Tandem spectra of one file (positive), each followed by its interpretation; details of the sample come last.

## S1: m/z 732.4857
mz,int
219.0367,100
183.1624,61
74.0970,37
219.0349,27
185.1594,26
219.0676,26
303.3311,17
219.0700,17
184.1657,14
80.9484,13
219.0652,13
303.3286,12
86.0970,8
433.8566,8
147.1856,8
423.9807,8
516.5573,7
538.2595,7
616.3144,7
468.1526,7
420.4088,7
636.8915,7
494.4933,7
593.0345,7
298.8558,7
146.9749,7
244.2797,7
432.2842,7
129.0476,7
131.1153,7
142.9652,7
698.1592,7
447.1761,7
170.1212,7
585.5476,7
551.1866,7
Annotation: Small ions: 86.0970 C5H12N+, 74.0970 C4H12N+. RT = 1.1 min

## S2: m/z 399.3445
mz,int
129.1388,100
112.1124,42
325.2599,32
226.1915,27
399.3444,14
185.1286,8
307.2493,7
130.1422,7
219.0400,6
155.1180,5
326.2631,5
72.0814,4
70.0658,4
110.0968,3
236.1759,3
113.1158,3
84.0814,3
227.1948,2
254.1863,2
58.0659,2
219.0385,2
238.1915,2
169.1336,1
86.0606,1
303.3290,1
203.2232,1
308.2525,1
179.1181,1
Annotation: Small ions: 155.1180 C8H15N2O+, 129.1388 C7H17N2+, 112.1124 C7H14N+. RT = 1.3 min

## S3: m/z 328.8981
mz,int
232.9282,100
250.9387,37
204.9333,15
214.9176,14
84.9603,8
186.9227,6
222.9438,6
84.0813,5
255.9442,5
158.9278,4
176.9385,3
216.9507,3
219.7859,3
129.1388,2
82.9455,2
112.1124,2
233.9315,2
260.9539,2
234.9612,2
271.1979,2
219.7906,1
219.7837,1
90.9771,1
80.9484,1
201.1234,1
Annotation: Likely inorganic or metal-containing ion. Confidence 0.80. RT = 1.3 min

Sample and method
Source: Vipera
Instrument: Q Exactive HF
Preparation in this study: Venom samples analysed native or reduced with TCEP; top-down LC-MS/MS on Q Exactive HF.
Sample: treatment: native (not reduced); material: venom
Data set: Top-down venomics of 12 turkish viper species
